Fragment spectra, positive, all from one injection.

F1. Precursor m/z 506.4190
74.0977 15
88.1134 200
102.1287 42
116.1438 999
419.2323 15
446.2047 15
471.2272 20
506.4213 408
Ranked ion formulas (unconfirmed): C31H56NO4+ (56% of fragment height). Under C31H56NO4+: peaks explained: 116.1438 C7H18N+, 102.1287 C6H16N+. Elutes at 15.9 min.

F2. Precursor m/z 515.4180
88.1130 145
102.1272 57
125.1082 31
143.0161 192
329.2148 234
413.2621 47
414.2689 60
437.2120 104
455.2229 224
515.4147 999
Low-mass fragments fit 125.1082 C7H13N2+, 102.1272 C6H16N+, 88.1130 C5H14N+. Elutes at 13.6 min.

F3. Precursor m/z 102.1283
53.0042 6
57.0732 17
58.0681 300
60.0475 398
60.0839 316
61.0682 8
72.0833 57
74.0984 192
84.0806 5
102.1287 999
Best ion formula, uncertain: C6H16N+. Some main peaks are unassigned, so the spectrum may be mixed. Elutes at 11.2 min.

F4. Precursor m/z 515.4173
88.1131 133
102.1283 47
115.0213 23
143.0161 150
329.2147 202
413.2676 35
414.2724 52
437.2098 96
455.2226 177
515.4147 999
Low-mass fragments fit 102.1283 C6H16N+, 88.1131 C5H14N+. Elutes at 14.2 min.

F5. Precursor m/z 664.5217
273.2534 28
277.2221 27
367.3377 33
369.3503 999
552.3254 62
563.4093 45 C30H60O7P+
577.4267 56 C31H62O7P+ loss of C5H13N
608.4045 40
629.5258 97
647.6824 28
A weak lead: PC O-28:0, C36H74NO7P, [M+H]+. This spectrum alone may not be enough to confirm it. Elutes at 10.7 min.

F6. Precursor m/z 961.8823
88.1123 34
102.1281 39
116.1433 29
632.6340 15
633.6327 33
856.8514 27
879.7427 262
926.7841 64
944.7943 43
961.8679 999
Low-mass fragments fit 116.1433 C7H18N+, 102.1281 C6H16N+, 88.1123 C5H14N+. Elutes at 10.4 min.

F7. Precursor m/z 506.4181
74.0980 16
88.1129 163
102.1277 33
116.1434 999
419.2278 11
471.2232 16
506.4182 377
Ranked ion formulas (unconfirmed): C31H56NO4+ (82% of fragment height). Under C31H56NO4+: main product ions: 116.1434 C7H18N+, 88.1129 C5H14N+. Elutes at 13.5 min.

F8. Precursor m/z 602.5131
88.0784 6
88.1126 444 C5H14N+
383.3282 7
417.2646 6
464.8343 8
525.2156 15
537.2429 7
602.5191 999 C38H68NO4+ precursor
Best ion formula, uncertain: C38H68NO4+. Elutes at 11.1 min.
Ranked candidates: 0.11 CCCCCNC(=O)CCCCCCCCCCCCCOC1CC2(C)C(O)CCC2C2CCC3CC(=O)CCC3(C)C12 as [M+H]+; 0.03 CCCCCCCCCCCCCCCCCCCCCCCCCCCCCc1cc(=O)c2c(O)cc(O)cc2o1 as [M+NH4]+; 0.86 none of these

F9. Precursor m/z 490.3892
83.0865 44 C6H11+
88.1135 41
100.1130 568 C6H14N+
149.0264 18
257.2245 16
369.3530 39 C27H45+
370.3569 206 C27H46+•
391.2810 40
403.2435 13
490.3886 999 C30H52NO4+ precursor
C30H52NO4+; most likely C30H51NO4 as [M+H]+. No structure assigned. This scan alone may not settle the call. Elutes at 11.2 min.

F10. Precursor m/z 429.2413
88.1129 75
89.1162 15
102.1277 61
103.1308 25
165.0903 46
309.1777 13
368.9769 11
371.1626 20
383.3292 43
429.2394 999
Low-mass fragments fit 102.1277 C6H16N+, 88.1129 C5H14N+. Elutes at 13.9 min.

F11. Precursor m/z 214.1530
85.0412 190
88.1127 67 C5H14N+
113.0361 176
113.9515 117
127.0863 410 C6H11N2O+ loss of C4H9NO
154.9767 105
155.0811 221 C7H11N2O2+ loss of C3H9N
172.9886 356
197.1289 533 C10H17N2O2+ loss of NH3
214.1553 999 C10H20N3O2+ precursor
C10H20N3O2+; most likely C10H19N3O2 as [M+H]+. No structure assigned. Elutes at 11.4 min.

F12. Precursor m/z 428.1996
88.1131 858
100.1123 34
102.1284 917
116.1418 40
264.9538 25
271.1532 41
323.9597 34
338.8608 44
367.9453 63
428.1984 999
Ranked ion formulas (unconfirmed): C23H30N3O3S+ (57% of fragment height). Low-mass fragments fit 102.1284 C6H16N+, 88.1131 C5H14N+. Elutes at 13.7 min.

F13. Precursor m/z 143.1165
59.0633 391
60.0471 55
83.0472 13
84.0820 279
101.0349 19
101.0718 14
101.1080 574 C5H13N2+ loss of C2H2O
101.9497 18
102.0917 152 C5H12NO+ loss of C2H3N
143.1180 999 C7H15N2O+ precursor
C7H15N2O+; most likely C7H14N2O as [M+H]+. No structure assigned. Elutes at 11.4 min.

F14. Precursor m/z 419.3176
71.0870 114
85.1009 78 C6H13+
88.1131 163
127.1481 106 C9H19+
149.0242 717 C8H5O3+
275.1644 128 C17H23O3+
293.1730 116 C17H25O4+
358.9523 67
384.3237 58
419.3142 999 C26H43O4+ precursor
Best ion formula, uncertain: C26H43O4+. This scan alone may not settle the call. Elutes at 11.7 min.
Ranked candidates for C26H42O4 [M+H]+: 0.12 Diisononyl phthalate, CC(C)CCCCCCOC(=O)c1ccccc1C(=O)OCCCCCCC(C)C; 0.05 bis(3,4,4-trimethylhexyl) benzene-1,2-dicarboxylate, CCC(C)(C)C(C)CCOC(=O)c1ccccc1C(=O)OCCC(C)C(C)(C)CC; 0.04 bis(4,5-dimethylheptyl) benzene-1,2-dicarboxylate, CCC(C)C(C)CCCOC(=O)c1ccccc1C(=O)OCCCC(C)C(C)CC; 0.79 none of these

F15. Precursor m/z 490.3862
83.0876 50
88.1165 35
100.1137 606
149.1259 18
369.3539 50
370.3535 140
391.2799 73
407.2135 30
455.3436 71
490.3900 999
Best ion formula, uncertain: C30H52NO4+. This scan alone may not settle the call. Elutes at 10.8 min.

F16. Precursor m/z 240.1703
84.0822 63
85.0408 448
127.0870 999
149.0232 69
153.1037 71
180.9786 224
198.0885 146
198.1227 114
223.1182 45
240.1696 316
Ranked ion formulas (unconfirmed): C12H22N3O2+ (44% of fragment height). Under C12H22N3O2+: main product ions: 198.1227 C9H16N3O2+, 127.0870 C6H11N2O+, 85.0408 C3H5N2O+. Mass differences fit C3H6 to 198.1227. Elutes at 14.7 min.

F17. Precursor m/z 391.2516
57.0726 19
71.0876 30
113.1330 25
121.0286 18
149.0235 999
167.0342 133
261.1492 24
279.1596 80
Ranked ion formulas (unconfirmed): C20H39O5S+ (69% of fragment height). Elutes at 16.1 min.

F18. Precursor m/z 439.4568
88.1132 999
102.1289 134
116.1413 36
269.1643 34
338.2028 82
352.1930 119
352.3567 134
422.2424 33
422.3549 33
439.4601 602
Low-mass fragments fit 102.1289 C6H16N+, 88.1132 C5H14N+. Elutes at 13.2 min.

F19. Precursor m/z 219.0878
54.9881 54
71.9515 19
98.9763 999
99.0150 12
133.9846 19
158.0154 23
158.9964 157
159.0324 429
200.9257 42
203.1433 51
Reads as metal adduct ion. Elutes at 11.5 min.

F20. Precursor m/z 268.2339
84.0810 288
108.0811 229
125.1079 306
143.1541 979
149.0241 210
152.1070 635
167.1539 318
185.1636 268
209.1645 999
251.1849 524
Low-mass fragments fit 143.1541 C8H19N2+. Elutes at 12.5 min.

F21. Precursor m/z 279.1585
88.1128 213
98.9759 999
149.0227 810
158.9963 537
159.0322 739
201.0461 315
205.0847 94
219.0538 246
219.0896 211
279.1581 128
Probably not a sample metabolite as such: calcium adduct ion, CaC10H27N2O4+. Elutes at 11.4 min.

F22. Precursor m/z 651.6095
81.0712 28
189.1636 11
243.2103 20 C18H27+
257.2254 11
287.2716 14
349.3099 14
363.3264 182 C24H43O2+
369.3499 376 C27H45+
375.3289 39
651.6068 999 C45H79O2+ precursor
A weak lead: CE 18:1, C45H78O2, [M+H]+. Elutes at 10.9 min.

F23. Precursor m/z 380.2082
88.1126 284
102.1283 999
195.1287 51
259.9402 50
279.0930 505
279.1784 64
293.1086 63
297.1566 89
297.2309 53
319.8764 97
Low-mass fragments fit 102.1283 C6H16N+, 88.1126 C5H14N+. Elutes at 11.3 min.

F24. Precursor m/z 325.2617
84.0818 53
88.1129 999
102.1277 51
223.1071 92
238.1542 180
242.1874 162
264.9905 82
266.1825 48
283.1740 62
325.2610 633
Low-mass fragments fit 102.1277 C6H16N+, 88.1129 C5H14N+, 84.0818 C5H10N+. Elutes at 12.0 min.

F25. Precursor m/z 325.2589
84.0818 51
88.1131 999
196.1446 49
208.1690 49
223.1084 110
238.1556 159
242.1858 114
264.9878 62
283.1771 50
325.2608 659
Ranked ion formulas (unconfirmed): C17H33N4O2+ (58% of fragment height). Low-mass fragments fit 88.1131 C5H14N+, 84.0818 C5H10N+. Elutes at 13.6 min.

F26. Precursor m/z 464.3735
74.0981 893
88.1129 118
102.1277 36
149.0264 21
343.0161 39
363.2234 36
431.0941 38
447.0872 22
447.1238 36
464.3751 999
Best ion formula, uncertain: C28H50NO4+. This scan alone may not settle the call. Elutes at 11.2 min.

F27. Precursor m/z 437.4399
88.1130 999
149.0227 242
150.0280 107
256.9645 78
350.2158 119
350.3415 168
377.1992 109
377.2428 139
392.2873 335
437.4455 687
Low-mass fragments fit 88.1130 C5H14N+. Elutes at 14.4 min.

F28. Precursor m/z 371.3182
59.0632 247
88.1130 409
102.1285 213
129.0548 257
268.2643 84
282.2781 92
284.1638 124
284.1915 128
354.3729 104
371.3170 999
Best ion formula, uncertain: C22H43O4+. This scan alone may not settle the call. Elutes at 14.3 min.

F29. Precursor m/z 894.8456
88.1132 168
551.5059 14 C35H67O4+
552.5038 25
577.5190 18
578.5188 25
623.4911 13
829.6831 21
834.7647 23
859.7134 25
894.8455 999 C56H112NO6+ precursor
Best ion formula, uncertain: C56H112NO6+. Elutes at 10.5 min.

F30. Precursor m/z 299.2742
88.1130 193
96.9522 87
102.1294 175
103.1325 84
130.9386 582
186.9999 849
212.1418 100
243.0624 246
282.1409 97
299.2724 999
Low-mass fragments fit 88.1130 C5H14N+. Elutes at 10.9 min.

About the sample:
Species: Homo sapiens
Sample: treatment: rest; material: plasma; clinical group: healthy control; method: reversed-phase LC-MS, positive mode, QTOF
Data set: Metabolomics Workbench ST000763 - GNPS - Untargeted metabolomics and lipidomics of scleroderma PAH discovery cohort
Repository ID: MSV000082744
